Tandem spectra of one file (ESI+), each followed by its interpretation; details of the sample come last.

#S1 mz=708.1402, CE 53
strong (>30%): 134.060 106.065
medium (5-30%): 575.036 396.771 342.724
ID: Ranked ion formulas (unconfirmed): C30H30NO19+, score 0.33; C41H27NO9P+, score 0.24; C27H34NO19S+, score 0.10. tR 4.6 min.

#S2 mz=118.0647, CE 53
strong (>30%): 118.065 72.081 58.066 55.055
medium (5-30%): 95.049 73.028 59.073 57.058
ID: Composition C8H8N+; not identified further. The spectrum may be mixed. tR 4.7 min.

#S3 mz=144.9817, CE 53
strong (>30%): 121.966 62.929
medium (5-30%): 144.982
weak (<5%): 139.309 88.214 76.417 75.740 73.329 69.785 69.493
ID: Reads as inorganic or metal-containing ion. Estimated probability 0.80. tR 4.7 min.

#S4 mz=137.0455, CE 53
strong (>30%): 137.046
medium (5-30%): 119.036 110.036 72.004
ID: [M+H]+ of C5H4N4O; probably Allopurinol, Oc1ncnc2n[nH]cc12 or a near isomer. Likely class: Pyrazolopyrimidines. Estimated probability 0.84. tR 4.9 min.
Fragment ions: m/z 137.046 C5H5N4O+ precursor | m/z 119.036 C5H3N4+ | m/z 110.036 C4H4N3O+
Candidates for C5H4N4O [M+H]+, with the chance of each: 0.48 Allopurinol, Oc1ncnc2n[nH]cc12 | 0.06 Hypoxanthine, Oc1ncnc2nc[nH]c12 | 0.46 none of these

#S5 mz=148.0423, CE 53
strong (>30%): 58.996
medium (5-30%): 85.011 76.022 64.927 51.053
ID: C5H10NO2S+; most likely C5H9NO2S as [M+H]+. No structure assigned. Estimated probability 0.73. tR 4.9 min.
Fragment ions: m/z 85.011 C4H5S+ | m/z 76.022 C2H6NS+ | m/z 58.996 C2H3S+
Candidates for C5H9NO2S [M+H]+, with the chance of each: 0.12 thiomorpholine-3-carboxylic acid, O=C(O)C1CSCCN1 | 0.06 S-Vinylcysteine, C=CSCC(N)C(=O)O | 0.05 ethenyl (2R)-2-amino-3-sulfanylpropanoate, C=COC(=O)C(N)CS | 0.03 2-methyl-1,3-thiazolidine-4-carboxylic acid, CC1NC(C(=O)O)CS1 | 0.74 none of these

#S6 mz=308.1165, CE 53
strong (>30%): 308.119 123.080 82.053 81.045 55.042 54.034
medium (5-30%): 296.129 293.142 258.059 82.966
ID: Not annotated. tR 5.0 min.

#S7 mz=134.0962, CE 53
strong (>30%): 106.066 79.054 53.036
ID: C9H12N+; most likely C9H11N as [M+H]+. No structure assigned. Estimated probability 0.71. tR 5.1 min.
Fragment ions: m/z 106.066 C7H8N+ | m/z 79.054 C6H7+
Candidates for C9H11N [M+H]+, with the chance of each: 0.33 1,2,3,4-Tetrahydroquinoline, c1ccc2c(c1)CCCN2 | 0.03 bicyclo[2.2.2]oct-5-ene-2-carbonitrile, N#CC1CC2C=CC1CC2 | 0.64 none of these

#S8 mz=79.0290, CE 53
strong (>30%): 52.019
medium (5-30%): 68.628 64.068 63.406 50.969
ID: C4H3N2+; most likely C4H2N2 as [M+H]+. No structure assigned. Estimated probability 0.81. tR 5.2 min.
Fragment ions: m/z 52.019 C3H2N+
Candidates for C4H2N2 [M+H]+, with the chance of each: 0.24 fumaronitrile, N#CC=CC#N | 0.03 2,6-diazabicyclo[2.2.0]hexa-1(6),2,4-triene, c1nc2ncc1-2 | 0.73 none of these

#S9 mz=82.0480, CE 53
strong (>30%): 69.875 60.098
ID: Composition C4H5N2+; not identified further. What was isolated is the M+1 isotope of that ion. tR 5.2 min.

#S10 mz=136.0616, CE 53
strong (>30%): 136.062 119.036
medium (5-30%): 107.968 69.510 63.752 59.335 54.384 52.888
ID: Composition C5H6N5+; not identified further. This scan alone may not settle the call. tR 5.2 min.

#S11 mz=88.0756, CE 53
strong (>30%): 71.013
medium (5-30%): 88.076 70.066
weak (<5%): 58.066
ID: Composition C4H10NO+; not identified further. Some main peaks are unassigned, so the spectrum may be mixed. The spectrum may be mixed. tR 5.2 min.

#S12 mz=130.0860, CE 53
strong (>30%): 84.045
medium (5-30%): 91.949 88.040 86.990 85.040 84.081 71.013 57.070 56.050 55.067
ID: Tentatively Pipecolic acid, O=C(O)C1CCCCN1 (C6H11NO2, [M+H]+). Likely class: Carboxylic acids and derivatives. Estimated probability 0.61. The spectrum may be mixed. tR 5.3 min.
Fragment ions: m/z 88.040 C3H6NO2+ | m/z 84.081 C5H10N+ | m/z 84.045 C4H6NO+ | m/z 71.013 C3H3O2+ | m/z 57.070 C4H9+ | m/z 56.050 C3H6N+
Candidates for C6H11NO2 [M+H]+, with the chance of each: 0.61 Pipecolic acid, O=C(O)C1CCCCN1 | 0.39 none of these

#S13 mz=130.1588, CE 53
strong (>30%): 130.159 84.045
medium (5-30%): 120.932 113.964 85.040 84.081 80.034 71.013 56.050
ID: Ion formula probably C8H20N+. Some main peaks are unassigned, so the spectrum may be mixed. The spectrum may be mixed. tR 5.3 min.

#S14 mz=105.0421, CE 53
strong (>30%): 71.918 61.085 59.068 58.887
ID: Composition C4H6N2Na+; not identified further. This ion alone may not settle the call. Some main peaks are unassigned, so the spectrum may be mixed. tR 5.4 min.

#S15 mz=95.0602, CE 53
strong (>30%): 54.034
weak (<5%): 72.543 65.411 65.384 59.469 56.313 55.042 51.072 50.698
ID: Composition C5H7N2+; not identified further. Estimated probability 0.97. tR 5.4 min.
Fragment ions: m/z 54.034 C3H4N+

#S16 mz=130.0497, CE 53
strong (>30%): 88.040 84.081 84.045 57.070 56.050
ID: Composition C5H8NO3+; not identified further. May be an in-source fragment. Estimated probability 1.00. The spectrum may be mixed. tR 5.5 min.
Fragment ions: m/z 88.040 C3H6NO2+ | m/z 84.045 C4H6NO+ | m/z 56.050 C3H6N+

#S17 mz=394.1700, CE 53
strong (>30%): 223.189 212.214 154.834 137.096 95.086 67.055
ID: Ion formula probably C17H24N5O6+. This ion alone may not settle the call. Some main peaks are unassigned, so the spectrum may be mixed. tR 5.5 min.

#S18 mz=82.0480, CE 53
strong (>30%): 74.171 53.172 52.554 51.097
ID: Composition C4H5N2+; not identified further. What was isolated is the M+1 isotope of that ion. tR 5.7 min.

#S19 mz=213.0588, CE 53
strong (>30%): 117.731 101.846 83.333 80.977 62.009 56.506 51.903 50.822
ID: Ion formula probably C5H10N4NaO4+. This ion alone may not settle the call. Some main peaks are unassigned, so the spectrum may be mixed. tR 5.8 min.

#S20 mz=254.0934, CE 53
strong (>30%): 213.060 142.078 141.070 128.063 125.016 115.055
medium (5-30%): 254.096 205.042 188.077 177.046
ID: Ion formula probably C13H17ClNO2+. Estimated probability 0.82. tR 5.8 min.
Fragment ions: m/z 254.096 C13H17ClNO2+ precursor | m/z 205.042 C12H10ClO+ | m/z 177.046 C11H10Cl+ | m/z 142.078 C11H10+• | m/z 141.070 C11H9+ | m/z 128.063 C10H8+• | m/z 125.016 C7H6Cl+ | m/z 115.055 C9H7+

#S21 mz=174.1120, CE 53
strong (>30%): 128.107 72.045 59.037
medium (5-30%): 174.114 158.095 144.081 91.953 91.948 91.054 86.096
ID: C8H16NO3+; most likely C8H15NO3 as [M+H]+. No structure assigned. Estimated probability 0.80. tR 6.1 min.
Fragment ions: m/z 174.114 C8H16NO3+ precursor | m/z 128.107 C7H14NO+ | m/z 91.054 C7H7+ | m/z 86.096 C5H12N+ | m/z 72.045 C3H6NO+

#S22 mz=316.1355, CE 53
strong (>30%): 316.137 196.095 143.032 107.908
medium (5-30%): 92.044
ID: Ion formula probably C12H23NNaO7+. Estimated probability 0.59. tR 6.1 min.
Fragment ions: m/z 316.137 C12H23NNaO7+ precursor | m/z 196.095 C8H15NNaO3+ | m/z 143.032 C4H8NaO4+

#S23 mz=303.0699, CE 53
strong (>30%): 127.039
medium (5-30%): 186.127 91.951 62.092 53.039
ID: Ion formula probably C12H15O9+. This scan alone may not settle the call. Estimated probability 0.71. tR 6.1 min.
Fragment ions: m/z 127.039 C6H7O3+ | m/z 53.039 C4H5+
Candidates for C12H14O9 [M+H]+, with the chance of each: 0.15 O=C(O)C1OC(Oc2cc(O)cc(O)c2)C(O)C(O)C1O | 0.04 O=C(O)C1OC(Oc2ccc(O)cc2O)C(O)C(O)C1O | 0.81 none of these

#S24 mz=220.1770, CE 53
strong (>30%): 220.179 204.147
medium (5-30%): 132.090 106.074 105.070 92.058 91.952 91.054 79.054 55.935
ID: Composition C15H23O+; not identified further. What was isolated is the M+1 isotope of that ion. tR 6.1 min.

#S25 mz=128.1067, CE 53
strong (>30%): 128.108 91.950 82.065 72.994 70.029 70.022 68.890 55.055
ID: C7H14NO+; most likely C7H13NO as [M+H]+. No structure assigned. Estimated probability 0.70. tR 6.1 min.
Fragment ions: m/z 128.108 C7H14NO+ precursor | m/z 82.065 C5H8N+ | m/z 70.029 C3H4NO+ | m/z 55.055 C4H7+

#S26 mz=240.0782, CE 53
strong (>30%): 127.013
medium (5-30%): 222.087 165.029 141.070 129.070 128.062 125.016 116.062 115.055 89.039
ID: Composition C12H15ClNO2+; not identified further. Some main peaks are unassigned, so the spectrum may be mixed. The spectrum may be mixed. tR 6.2 min.

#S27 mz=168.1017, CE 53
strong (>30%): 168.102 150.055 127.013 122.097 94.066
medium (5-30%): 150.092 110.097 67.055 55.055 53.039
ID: Composition C9H14NO2+; not identified further. Estimated probability 0.98. tR 6.2 min.
Fragment ions: m/z 168.102 C9H14NO2+ precursor | m/z 150.092 C9H12NO+ | m/z 122.097 C8H12N+ | m/z 110.097 C7H12N+ | m/z 94.066 C6H8N+ | m/z 67.055 C5H7+ | m/z 55.055 C4H7+ | m/z 53.039 C4H5+
Candidates, with the chance of each: 0.26 Ecgonine, CN1C2CCC1C(C(=O)O)C(O)C2 as [M+H-H2O]+ | 0.05 CC1=CC(C2CCCN2)OC1=O as [M+H]+ | 0.69 none of these

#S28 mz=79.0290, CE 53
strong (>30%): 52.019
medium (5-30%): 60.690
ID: C4H3N2+; most likely C4H2N2 as [M+H]+. No structure assigned. This scan alone may not settle the call. Estimated probability 0.78. tR 6.4 min.
Fragment ions: m/z 52.019 C3H2N+

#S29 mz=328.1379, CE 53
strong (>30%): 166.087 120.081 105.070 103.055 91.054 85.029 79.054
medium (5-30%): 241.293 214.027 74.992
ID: C15H22NO7+; most likely C15H21NO7 as [M+H]+. No structure assigned. Estimated probability 0.83. tR 6.4 min.
Fragment ions: m/z 166.087 C9H12NO2+ | m/z 120.081 C8H10N+ | m/z 105.070 C8H9+ | m/z 103.055 C8H7+ | m/z 91.054 C7H7+ | m/z 85.029 C4H5O2+ | m/z 79.054 C6H7+

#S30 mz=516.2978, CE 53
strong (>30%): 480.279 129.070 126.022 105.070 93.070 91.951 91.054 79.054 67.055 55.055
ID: Tentatively Taurocholic acid, CC(CCC(=O)NCCS(=O)(=O)O)C1CCC2C3C(O)CC4CC(O)CCC4(C)C3CC(O)C12C or a related isomer (C26H45NO7S, [M+H]+). Estimated probability 0.60. tR 6.5 min.
Fragment ions: m/z 480.279 C26H42NO5S+ | m/z 129.070 C10H9+ | m/z 126.022 C2H8NO3S+ | m/z 105.070 C8H9+ | m/z 93.070 C7H9+ | m/z 91.054 C7H7+ | m/z 79.054 C6H7+ | m/z 67.055 C5H7+ | m/z 55.055 C4H7+
Candidates for C26H45NO7S [M+H]+, with the chance of each: 0.08 taurohyocholic acid, CC(CCC(=O)NCCS(=O)(=O)O)C1CCC2C3C(O)C(O)C4CC(O)CCC4(C)C3CCC12C | 0.06 Taurocholic acid, CC(CCC(=O)NCCS(=O)(=O)O)C1CCC2C3C(O)CC4CC(O)CCC4(C)C3CC(O)C12C | 0.04 CC(CCC(=O)NCCS(=O)(=O)O)C1CCC2C3C(O)CC4CC(O)CCC4(C)C3(O)CCC12C | 0.03 CC(CC(O)C(=O)NCCS(=O)(=O)O)C1CCC2C3C(O)CC4CC(O)CCC4(C)C3CCC12C | 0.79 none of these

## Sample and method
Species: Rattus norvegicus
MS platform: Thermo Q Exactive Orbitrap
Dose: 15 mg/kg/day
Material: serum
Time: 3 weeks treatment
Health: control (group housed)
Treatment: fluoxetine
Run details: group: Control
Study: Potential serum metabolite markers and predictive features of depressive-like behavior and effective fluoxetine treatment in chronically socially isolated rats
